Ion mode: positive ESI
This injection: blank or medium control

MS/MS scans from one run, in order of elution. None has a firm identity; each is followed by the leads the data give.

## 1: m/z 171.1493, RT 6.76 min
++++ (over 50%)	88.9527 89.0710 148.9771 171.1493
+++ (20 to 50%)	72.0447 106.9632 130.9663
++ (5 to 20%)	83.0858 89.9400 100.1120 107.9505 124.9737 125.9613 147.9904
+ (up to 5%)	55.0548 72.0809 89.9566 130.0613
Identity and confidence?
Likely formula C9H18N2O ([M+H]+, ion C9H19N2O+). Much of the strong signal is not assigned to this ion.

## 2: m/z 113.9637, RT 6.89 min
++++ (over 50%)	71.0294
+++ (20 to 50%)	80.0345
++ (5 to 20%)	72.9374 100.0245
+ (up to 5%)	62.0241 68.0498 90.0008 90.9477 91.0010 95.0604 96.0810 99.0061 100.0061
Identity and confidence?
Likely iron adduct ion: FeC2H4NO+. This scan alone may not settle the call. Confidence 0.95.

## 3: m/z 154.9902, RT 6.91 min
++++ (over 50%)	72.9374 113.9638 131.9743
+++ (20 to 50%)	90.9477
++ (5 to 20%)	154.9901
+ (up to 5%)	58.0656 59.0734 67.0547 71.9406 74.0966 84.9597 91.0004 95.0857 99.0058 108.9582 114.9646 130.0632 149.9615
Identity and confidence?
Likely inorganic or metal-containing ion. Confidence 0.80.

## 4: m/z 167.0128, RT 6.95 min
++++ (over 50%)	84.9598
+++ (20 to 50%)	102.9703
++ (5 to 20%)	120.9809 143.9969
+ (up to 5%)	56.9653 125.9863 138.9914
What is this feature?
Likely inorganic or metal-containing ion. Confidence 0.80.

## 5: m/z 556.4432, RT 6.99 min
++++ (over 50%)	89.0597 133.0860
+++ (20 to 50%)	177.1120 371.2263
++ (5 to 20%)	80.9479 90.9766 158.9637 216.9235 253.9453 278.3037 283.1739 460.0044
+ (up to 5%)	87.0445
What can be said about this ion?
Likely Octaethylene glycol monododecyl ether, CCCCCCCCCCCCOCCOCCOCCOCCOCCOCCOCCOCCO or a close isomer (C28H58O9, [M+NH4]+). Class: Organooxygen compounds. Confidence 0.74.
Ranked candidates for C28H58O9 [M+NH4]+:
  Octaethylene glycol monododecyl ether, CCCCCCCCCCCCOCCOCCOCCOCCOCCOCCOCCOCCO (0.74)
  none of these (0.26)
Peak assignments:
  371.2263 C16H35O9+
  177.1120 C8H17O4+
  133.0860 C6H13O3+
  89.0597 C4H9O2+
  87.0445 C4H7O2+

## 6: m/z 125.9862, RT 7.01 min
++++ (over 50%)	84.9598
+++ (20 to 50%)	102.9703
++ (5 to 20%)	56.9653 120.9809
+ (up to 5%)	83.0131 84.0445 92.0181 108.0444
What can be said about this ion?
Likely calcium adduct ion: CaC3H4NO2+. Confidence 0.65.

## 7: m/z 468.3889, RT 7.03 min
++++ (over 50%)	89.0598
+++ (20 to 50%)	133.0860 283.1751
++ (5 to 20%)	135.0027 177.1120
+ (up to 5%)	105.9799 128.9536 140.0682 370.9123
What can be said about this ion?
Likely formula C24H50O7 ([M+NH4]+, ion C24H54NO7+). Class: Organooxygen compounds. Confidence 0.77.
Ranked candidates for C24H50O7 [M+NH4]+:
  Hexaethylene glycol monododecyl ether, CCCCCCCCCCCCOCCOCCOCCOCCOCCOCCO (0.14)
  CCCCCCCCCCC(C)OCCOCCOCCOCCOCCOCCO (in silico) (0.10)
  CC(C)CC(C)CC(CC(C)C)OCCOCCOCCOCCOCCOCCO (0.05)
  none of these (0.71)
Peak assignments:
  283.1751 C12H27O7+

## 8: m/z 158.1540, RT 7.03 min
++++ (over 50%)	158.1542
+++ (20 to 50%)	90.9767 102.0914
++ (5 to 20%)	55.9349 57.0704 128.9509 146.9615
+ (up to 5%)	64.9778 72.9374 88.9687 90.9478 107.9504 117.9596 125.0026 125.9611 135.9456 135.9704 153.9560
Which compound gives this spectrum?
Likely formula C9H19NO ([M+H]+, ion C9H20NO+).

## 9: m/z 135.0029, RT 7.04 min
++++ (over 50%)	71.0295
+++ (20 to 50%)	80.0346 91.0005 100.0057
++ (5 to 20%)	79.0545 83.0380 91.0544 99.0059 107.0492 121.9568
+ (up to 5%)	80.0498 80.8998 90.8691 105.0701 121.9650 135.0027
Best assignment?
No confident match or formula.

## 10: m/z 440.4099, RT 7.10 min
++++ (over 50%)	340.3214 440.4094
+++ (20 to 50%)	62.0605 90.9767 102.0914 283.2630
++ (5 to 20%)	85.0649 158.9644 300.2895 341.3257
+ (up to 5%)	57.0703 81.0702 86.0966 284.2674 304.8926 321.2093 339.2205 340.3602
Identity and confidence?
Likely formula C27H53NO3 ([M+H]+, ion C27H54NO3+). Confidence 0.80.
Ranked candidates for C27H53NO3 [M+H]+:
  CCCCCCCCCCCCCCCC(=O)OCCN1C(C)(C)CC(O)CC1(C)C (in silico) (0.13)
  none of these (0.87)
Peak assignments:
  440.4094 precursor
  340.3214 C21H42NO2+
  300.2895 C18H38NO2+
  283.2630 C18H35O2+
  102.0914 C5H12NO+
  86.0966 C5H12N+
  85.0649 C5H9O+
  81.0702 C6H9+
  62.0605 C2H8NO+

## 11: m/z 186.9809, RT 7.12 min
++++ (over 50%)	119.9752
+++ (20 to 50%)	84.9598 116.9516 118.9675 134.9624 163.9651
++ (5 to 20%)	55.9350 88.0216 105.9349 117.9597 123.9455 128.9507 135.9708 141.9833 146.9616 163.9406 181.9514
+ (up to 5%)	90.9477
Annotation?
Likely inorganic or metal-containing ion. Confidence 0.80.

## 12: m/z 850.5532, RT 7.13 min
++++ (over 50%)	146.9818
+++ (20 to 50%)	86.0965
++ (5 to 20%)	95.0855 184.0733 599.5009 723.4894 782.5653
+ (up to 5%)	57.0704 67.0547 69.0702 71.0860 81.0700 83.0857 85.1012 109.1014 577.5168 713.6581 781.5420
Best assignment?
Unassigned.

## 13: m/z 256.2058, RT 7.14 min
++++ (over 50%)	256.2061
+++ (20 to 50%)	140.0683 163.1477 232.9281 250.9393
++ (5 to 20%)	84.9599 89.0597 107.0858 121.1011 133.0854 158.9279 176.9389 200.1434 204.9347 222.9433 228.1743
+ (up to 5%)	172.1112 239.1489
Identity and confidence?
Tentative composition C18H26N+. This scan alone may not settle the call.

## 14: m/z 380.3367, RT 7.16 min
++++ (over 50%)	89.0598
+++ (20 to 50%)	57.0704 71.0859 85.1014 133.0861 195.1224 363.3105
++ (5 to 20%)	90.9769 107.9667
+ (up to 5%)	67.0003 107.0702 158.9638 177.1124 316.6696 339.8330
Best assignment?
[M+NH4]+ of C20H42O5; a weak lead is 3,6,9,12-Tetraoxatetracosan-1-ol, CCCCCCCCCCCCOCCOCCOCCOCCO or something close to it. Confidence 0.65.
Ranked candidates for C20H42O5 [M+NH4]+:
  3,6,9,12-Tetraoxatetracosan-1-ol, CCCCCCCCCCCCOCCOCCOCCOCCO (0.65)
  2-[2-[2-[2-(5-methylundecoxy)ethoxy]ethoxy]ethoxy]ethanol, CCCCCCC(C)CCCCOCCOCCOCCOCCO (0.05)
  none of these (0.30)
Peak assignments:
  363.3105 C20H43O5+
  195.1224 C8H19O5+
  107.0702 C4H11O3+
  85.1014 C6H13+
  71.0859 C5H11+
  57.0704 C4H9+

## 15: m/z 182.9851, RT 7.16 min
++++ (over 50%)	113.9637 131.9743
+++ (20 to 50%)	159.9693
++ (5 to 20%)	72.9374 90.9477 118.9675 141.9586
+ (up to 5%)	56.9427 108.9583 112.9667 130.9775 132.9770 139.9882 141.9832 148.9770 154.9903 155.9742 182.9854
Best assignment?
Likely inorganic or metal-containing ion. Confidence 0.80.
